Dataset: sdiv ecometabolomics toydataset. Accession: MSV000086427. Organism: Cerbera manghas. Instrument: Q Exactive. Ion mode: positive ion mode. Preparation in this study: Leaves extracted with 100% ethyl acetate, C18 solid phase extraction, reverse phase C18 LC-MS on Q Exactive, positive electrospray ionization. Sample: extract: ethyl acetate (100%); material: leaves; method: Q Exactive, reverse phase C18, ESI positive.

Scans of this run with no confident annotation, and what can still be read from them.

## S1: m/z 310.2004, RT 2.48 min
163.0392 100 C9H7O3+ (loss of C8H21NO)
287.0573 40
292.1982 29
274.1893 26
269.0461 23
207.1020 19 C12H15O3+ (loss of C5H13NO)
109.0653 13 C7H9O+
95.0863 11 C7H11+
107.0856 9 C8H11+
135.0806 9 C9H11O+ (loss of C8H17NO3)
-> Tentative composition C17H28NO4+. Confidence 0.68.

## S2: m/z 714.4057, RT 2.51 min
85.0292 100 C4H5O2+
375.2533 29 C23H35O4+
339.2320 26 C23H31O2+
129.0550 17 C6H9O3+
83.0499 15 C5H7O+
111.0445 14 C6H7O2+
99.0446 13 C5H7O2+
85.0656 12 C5H9O+
59.0502 11 C3H7O+
357.2430 10 C23H33O3+
-> [M+NH4]+ of C36H56O13; probably Odorobioside G, COC1C(O)C(OC2CCC3(C)C(CCC4C3CCC3(C)C(C5=CC(=O)OC5)CCC43O)C2)OC(C)C1OC1OC(CO)C(O)C(O)C1O or a near isomer. Confidence 0.86.
Possible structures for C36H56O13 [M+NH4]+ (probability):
12% Odorobioside G, COC1C(O)C(OC2CCC3(C)C(CCC4C3CCC3(C)C(C5=CC(=O)OC5)CCC43O)C2)OC(C)C1OC1OC(CO)C(O)C(O)C1O
4% COC1C(O)C(COC2C(O)OC(C)C(O)C2O)OC(OC2CCC3(C)C(CCC4C3CCC3(C)C(C5=CC(=O)OC5)CCC43O)C2)C1O
3% COC1C(O)C(C)OC(OCC2OC(OC3CCC4(C)C(CCC5C4CCC4(C)C(C6=CC(=O)OC6)CCC54O)C3)C(O)C(O)C2O)C1O
3% Neoodorobioside, COC1C(O)C(C)OC(OC2CCC3(C)C(CCC4C3CCC3(C)C(C5=CC(=O)OC5)CCC43O)C2)C1OC1OC(CO)C(O)C(O)C1O
78% other

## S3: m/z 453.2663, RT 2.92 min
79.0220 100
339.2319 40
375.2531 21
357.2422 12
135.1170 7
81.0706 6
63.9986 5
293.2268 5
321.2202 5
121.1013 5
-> Formula candidates: C25H41O5S+ 0.83. If C25H41O5S+: fragment formulas: 375.2531 C23H35O4+, 357.2422 C23H33O3+, 339.2319 C23H31O2+, 321.2202 C23H29O+, 293.2268 C22H29+, 81.0706 C6H9+, 79.0220 C2H7OS+. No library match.

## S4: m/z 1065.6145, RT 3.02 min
373.2372 100 C23H33O4+
85.0291 46 C4H5O2+
355.2264 43 C23H31O3+
337.2156 34 C23H29O2+
745.4646 27 C35H69O16+
533.3091 24
83.0498 19 C5H7O+
153.0543 18 C8H9O3+
155.0710 16 C8H11O3+
129.0546 13 C6H9O3+
-> Ion C60H89O16+, likely [2M+H]+ of C30H44O8; structure open. Another ion of the same compound would help confirm this. Confidence 0.88.

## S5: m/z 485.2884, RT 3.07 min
83.0497 100 C5H7O+
111.0442 51 C6H7O2+
339.2312 36 C23H31O2+ (loss of C6H10O4)
129.0544 33 C6H9O3+
357.2424 23 C23H33O3+ (loss of C6H8O3)
85.0288 23 C4H5O2+
107.0857 13 C8H11+
93.0702 12 C7H9+
135.1165 12
81.0703 12 C6H9+
-> Ion C29H41O6+, likely [M+H]+ of C29H40O6; structure open. Confidence 0.77.
Possible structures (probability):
15% CC1OC(OC2CCC3(C)C(CCC4C3CCC3(C)C(C5=CC(=O)OC5)CCC43O)C2)C(O)C(O)C1O as [M+H-2H2O]+
4% CC1OC(OC2CCC3(C)C(CCC4C3CCC3(C)C(C5=CC(=O)OC5)CCC43O)C2)C=CC1=O as [M+H]+
81% other

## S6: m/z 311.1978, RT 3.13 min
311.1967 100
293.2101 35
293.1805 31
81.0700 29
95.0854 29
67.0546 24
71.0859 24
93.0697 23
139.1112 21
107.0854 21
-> By mass alone: 107.0854 C8H11+, 95.0854 C7H11+, 93.0697 C7H9+, 81.0700 C6H9+, 71.0859 C5H11+, 67.0546 C5H7+. No formula scored well. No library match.

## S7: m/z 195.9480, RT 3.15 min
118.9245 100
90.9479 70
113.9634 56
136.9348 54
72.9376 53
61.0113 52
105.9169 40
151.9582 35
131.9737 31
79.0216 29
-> Reads as inorganic or metal-containing ion. Confidence 0.80.

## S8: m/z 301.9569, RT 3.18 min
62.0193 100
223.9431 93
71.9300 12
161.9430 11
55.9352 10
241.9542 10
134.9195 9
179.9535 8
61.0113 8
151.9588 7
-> Reads as inorganic or metal-containing ion. Confidence 0.80.

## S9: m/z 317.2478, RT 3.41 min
299.2363 100 C21H31O+ (loss of H2O)
302.0684 95
281.2260 70 C21H29+ (loss of 2 H2O)
109.0652 53 C7H9O+
127.1119 53 C8H15O+ (loss of C13H18O)
97.0652 52 C6H9O+
133.1013 38
83.0862 38 C6H11+
145.1013 37
163.1116 36 C11H15O+ (loss of C10H18O)
-> [M+H]+ of C21H32O2; best candidate, uncertain: pregnenolone, CC(=O)C1CCC2C3CC=C4CC(O)CCC4(C)C3CCC12C. Confidence 0.56.
Possible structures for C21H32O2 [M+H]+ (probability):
56% pregnenolone, CC(=O)C1CCC2C3CC=C4CC(O)CCC4(C)C3CCC12C
7% C=C1CCC(O)CC1=CC=C1CCCC2(C)C1CCC2C(C)O
6% CC12CCC(O)CC1=CCC1C2CCC2(C)C1CCC21CCO1
4% CC(=O)C1CCC2C3CC=C4CCC(O)CC4(C)C3CCC12C
3% CC12CCC(O)CC1=CCC1C2CCC2(C)C(CC=O)CCC12
24% other

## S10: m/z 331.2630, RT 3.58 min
331.2625 100 C22H35O2+ precursor
313.2513 55
123.0804 36 C8H11O+
295.2410 29 C22H31+ (loss of 2 H2O)
121.1015 22
95.0860 22 C7H11+
135.1165 21
107.0860 18 C8H11+
81.0706 18 C6H9+
203.1793 14 C15H23+ (loss of C7H12O2)
-> Composition C22H35O2+; not identified further. Confidence 0.99.

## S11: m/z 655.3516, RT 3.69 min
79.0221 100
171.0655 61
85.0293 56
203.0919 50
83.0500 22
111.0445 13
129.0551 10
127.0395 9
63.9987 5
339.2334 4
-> By mass alone: 85.0293 C4H5O2+, 83.0500 C5H7O+. Formula candidates: C34H55O10S+ 0.20. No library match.

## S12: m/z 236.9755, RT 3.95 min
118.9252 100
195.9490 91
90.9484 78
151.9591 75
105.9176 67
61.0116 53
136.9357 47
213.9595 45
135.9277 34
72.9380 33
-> Reads as inorganic or metal-containing ion. Confidence 0.80.

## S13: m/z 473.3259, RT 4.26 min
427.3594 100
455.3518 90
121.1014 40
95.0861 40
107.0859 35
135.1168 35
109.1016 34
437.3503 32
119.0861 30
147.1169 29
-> Mass differences fit HCl to 437.3503. By mass alone: 119.0861 C9H11+, 109.1016 C8H13+, 107.0859 C8H11+, 95.0861 C7H11+. No formula scored well. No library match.

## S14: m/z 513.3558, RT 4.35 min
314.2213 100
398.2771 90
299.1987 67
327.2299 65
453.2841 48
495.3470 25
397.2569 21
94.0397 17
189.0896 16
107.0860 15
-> Mass differences fit H2O to 495.3470. By mass alone: 107.0860 C8H11+, 94.0397 C4H4N3+. No formula scored well. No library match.

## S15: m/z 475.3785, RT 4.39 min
439.3644 100
249.1847 96 C16H25O2+
121.1014 89
95.0859 80 C7H11+
119.0857 80 C9H11+
457.3656 72
107.0860 71 C8H11+
109.1015 70 C8H13+
135.1169 58
133.1012 58
-> Composition C30H51O4+; not identified further. Confidence 0.99.
